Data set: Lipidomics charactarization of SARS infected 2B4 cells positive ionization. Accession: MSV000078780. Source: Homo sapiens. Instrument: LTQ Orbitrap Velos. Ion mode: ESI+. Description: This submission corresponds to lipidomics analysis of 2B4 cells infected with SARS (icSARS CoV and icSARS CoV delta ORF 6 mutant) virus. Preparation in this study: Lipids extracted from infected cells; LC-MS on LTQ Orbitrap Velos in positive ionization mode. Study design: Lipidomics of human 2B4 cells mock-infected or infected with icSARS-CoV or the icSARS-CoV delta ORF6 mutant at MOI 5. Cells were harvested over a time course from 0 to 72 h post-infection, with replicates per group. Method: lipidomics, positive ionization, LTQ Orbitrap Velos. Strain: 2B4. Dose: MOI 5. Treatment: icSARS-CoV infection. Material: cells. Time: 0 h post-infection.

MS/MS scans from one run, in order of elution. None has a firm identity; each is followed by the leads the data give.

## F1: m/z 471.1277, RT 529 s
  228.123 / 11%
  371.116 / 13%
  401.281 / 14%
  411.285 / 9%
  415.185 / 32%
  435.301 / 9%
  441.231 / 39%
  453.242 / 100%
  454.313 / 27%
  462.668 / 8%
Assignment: Tentative composition C19H30NaO8P2+. Another ion of the same compound would help confirm this. Much of the strong signal is not assigned to this ion.

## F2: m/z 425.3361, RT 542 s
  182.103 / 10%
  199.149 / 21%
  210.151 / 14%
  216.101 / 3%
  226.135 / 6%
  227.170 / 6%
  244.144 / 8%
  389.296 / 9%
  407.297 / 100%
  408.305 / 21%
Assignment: Tentative composition C24H45N2O4+. This scan alone may not settle the call. Much of the strong signal is not assigned to this ion.

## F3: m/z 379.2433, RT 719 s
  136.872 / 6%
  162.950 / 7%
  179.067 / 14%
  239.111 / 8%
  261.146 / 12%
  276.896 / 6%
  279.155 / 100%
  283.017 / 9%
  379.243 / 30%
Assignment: Tentative composition C20H36NaO5+. Estimated probability 0.60.

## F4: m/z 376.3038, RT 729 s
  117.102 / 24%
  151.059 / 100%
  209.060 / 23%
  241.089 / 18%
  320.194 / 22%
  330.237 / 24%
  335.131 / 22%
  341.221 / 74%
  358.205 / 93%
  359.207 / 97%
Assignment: Tentative composition C20H42NO5+. Much of the strong signal is not assigned to this ion.

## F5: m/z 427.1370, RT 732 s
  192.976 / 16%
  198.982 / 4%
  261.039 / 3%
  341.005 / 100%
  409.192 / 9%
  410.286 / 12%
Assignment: Tentative composition C23H23O8+. This scan alone may not settle the call. Much of the strong signal is not assigned to this ion.

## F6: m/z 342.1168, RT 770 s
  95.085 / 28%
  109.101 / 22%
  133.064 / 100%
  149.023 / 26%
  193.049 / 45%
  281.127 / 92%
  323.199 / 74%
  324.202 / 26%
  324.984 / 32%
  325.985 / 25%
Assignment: Fragments with one fitting formula: 109.101 C8H13+, 95.085 C7H11+.

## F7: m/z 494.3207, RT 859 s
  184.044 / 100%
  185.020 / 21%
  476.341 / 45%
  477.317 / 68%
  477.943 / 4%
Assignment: Tentative composition C24H49NO7P+.

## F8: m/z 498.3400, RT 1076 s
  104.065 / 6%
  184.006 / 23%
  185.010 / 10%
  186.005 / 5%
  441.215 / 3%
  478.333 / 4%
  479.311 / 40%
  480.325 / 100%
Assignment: Tentative composition C27H48NO7+. This scan alone may not settle the call.

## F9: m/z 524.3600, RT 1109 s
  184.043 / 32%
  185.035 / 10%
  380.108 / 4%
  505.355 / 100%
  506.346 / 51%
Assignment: Tentative composition C26H53NO7P+. What was isolated is the M+2 isotope of that ion.

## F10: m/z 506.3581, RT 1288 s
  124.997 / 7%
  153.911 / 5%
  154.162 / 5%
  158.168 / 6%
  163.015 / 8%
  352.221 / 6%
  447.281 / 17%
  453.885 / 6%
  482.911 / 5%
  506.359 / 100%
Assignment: Tentative composition C26H53NO6P+.

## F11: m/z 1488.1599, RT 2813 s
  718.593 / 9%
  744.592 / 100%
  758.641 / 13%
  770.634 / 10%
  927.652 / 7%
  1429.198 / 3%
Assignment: Tentative composition C84H165N2O14P2+. Another ion of the same compound would help confirm this. Much of the strong signal is not assigned to this ion.

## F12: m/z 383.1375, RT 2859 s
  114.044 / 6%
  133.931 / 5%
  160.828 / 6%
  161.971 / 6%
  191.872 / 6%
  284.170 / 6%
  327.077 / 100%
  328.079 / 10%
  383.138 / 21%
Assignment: Neutral losses: C4H8 to 327.077. Tentatively (2-tert-butylphenyl) diphenyl phosphate, CC(C)(C)c1ccccc1OP(=O)(Oc1ccccc1)Oc1ccccc1 (C22H23O4P, [M+H]+). Estimated probability 0.57.
Candidates for C22H23O4P [M+H]+, with the chance of each: 0.57 (2-tert-butylphenyl) diphenyl phosphate, CC(C)(C)c1ccccc1OP(=O)(Oc1ccccc1)Oc1ccccc1 | 0.43 other

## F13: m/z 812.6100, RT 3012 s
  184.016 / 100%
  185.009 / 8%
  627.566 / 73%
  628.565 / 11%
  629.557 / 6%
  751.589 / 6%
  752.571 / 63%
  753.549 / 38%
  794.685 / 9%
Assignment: Tentative composition C46H87NO8P+. This scan alone may not settle the call.

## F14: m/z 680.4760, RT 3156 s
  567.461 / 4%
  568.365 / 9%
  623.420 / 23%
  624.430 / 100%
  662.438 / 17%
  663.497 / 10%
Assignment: Tentative formulas, best first: C42H67NO4P+ 0.39.

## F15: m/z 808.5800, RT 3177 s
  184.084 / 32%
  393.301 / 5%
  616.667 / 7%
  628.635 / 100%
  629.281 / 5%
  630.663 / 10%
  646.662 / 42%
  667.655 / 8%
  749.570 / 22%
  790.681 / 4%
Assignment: Tentatively the lipid PC 38:5 (C46H82NO8P, [M+H]+). Estimated probability 0.62.

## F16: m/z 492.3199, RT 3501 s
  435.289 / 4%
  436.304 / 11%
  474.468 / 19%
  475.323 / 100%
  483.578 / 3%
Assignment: Tentative composition C28H47NO4P+. Another ion of the same compound would help confirm this.

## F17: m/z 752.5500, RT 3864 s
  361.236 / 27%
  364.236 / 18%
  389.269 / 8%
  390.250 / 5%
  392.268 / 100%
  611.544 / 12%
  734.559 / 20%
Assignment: Tentative composition C43H79NO7P+. Estimated probability 0.65.

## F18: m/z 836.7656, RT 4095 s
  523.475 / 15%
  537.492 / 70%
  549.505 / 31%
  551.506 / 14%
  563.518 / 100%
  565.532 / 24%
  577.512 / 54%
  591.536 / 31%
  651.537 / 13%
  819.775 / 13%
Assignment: Tentative composition C52H102NO6+. This scan alone may not settle the call.

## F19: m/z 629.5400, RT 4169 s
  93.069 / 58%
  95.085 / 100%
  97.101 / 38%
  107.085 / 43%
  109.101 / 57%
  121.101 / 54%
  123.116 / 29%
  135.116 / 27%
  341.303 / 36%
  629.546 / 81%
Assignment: Fragments with one fitting formula: 121.101 C9H13+, 109.101 C8H13+, 107.085 C8H11+, 95.085 C7H11+, 93.069 C7H9+. Tentative formulas, best first: C36H73N2O6+ 0.23.

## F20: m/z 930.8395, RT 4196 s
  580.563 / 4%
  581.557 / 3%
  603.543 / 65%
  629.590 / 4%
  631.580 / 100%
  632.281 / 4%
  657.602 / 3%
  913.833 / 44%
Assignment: Tentative composition C59H112NO6+.

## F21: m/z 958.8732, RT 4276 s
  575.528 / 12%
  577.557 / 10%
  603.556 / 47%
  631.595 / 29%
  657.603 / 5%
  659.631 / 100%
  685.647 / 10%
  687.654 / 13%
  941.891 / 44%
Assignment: Composition C61H116NO6+; not identified further. Class: Glycerolipids. This scan alone may not settle the call. Estimated probability 0.98.

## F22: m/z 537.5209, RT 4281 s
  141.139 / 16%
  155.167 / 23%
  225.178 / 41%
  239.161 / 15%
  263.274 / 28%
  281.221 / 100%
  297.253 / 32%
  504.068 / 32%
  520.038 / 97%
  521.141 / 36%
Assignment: Fragments with one fitting formula: 141.139 C8H17N2+.

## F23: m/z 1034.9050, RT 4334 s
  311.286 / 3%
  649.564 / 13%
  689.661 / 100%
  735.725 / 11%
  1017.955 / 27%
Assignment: Tentative composition C67H120NO6+.

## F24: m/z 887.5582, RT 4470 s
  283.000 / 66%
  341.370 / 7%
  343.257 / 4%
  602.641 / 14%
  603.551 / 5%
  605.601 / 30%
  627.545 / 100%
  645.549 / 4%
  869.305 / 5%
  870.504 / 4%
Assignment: Tentative composition C52H80NaO10+. Estimated probability 0.58.

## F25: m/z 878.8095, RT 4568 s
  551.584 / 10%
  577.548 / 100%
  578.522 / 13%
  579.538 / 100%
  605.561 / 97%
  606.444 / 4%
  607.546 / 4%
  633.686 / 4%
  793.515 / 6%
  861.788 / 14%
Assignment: Tentative composition C55H108NO6+.

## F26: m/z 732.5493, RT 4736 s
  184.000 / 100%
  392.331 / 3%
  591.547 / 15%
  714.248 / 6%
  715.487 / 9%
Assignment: [M+H]+ of C40H78NO8P; a weak lead is CCCCCCCCC=CCCCCCCCC(=O)NCCOP(=O)(O)OCC(COCCCCCCCCCCCCC(C)C)OC(C)=O or something close to it. Estimated probability 0.51.

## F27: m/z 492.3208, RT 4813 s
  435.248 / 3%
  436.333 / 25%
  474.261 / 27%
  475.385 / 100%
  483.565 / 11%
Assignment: Tentative composition C28H47NO4P+. Another ion of the same compound would help confirm this. Much of the strong signal is not assigned to this ion.

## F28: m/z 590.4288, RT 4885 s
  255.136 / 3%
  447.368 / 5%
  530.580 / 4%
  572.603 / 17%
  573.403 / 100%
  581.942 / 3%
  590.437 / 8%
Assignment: Neutral losses: NH3 to 573.403. Tentative formulas, best first: C37H56N3O3+ 0.39.

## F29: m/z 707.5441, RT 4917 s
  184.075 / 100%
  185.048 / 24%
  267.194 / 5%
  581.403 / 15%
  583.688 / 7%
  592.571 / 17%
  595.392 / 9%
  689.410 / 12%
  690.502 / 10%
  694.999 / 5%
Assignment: Main product ions: 581.403 C32H58N2O5P+, 184.075 C12H10NO+. Tentatively the lipid SM 36:4;O2 (C41H77N2O6P, [M+H-H2O]+). Estimated probability 0.68.

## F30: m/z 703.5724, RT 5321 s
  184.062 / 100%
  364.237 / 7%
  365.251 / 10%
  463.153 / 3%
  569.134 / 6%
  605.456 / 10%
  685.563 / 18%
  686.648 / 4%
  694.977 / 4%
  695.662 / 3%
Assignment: Neutral losses: H2O to 685.563. Tentative formulas, best first: C46H75N2O3+ 0.75. If right, neutral C46H74N2O3, [M+H]+.

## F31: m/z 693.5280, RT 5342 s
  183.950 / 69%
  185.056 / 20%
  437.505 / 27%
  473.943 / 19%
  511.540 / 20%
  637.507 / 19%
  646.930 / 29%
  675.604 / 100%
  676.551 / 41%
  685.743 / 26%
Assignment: Likely inorganic or metal-containing ion. Estimated probability 0.65.
